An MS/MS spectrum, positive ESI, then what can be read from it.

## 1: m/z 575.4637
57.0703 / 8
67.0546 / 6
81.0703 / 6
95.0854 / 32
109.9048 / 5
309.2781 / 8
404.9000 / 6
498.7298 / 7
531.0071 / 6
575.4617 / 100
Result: Tentative composition C34H64NaO5+. RT = 240 s.
Fragment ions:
575.4617 precursor
95.0854 C7H11+
81.0703 C6H9+
67.0546 C5H7+
57.0703 C4H9+

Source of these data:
MS platform: Q Exactive
Run type: blank
Study: ABX 3D Mouse Plates 22-28
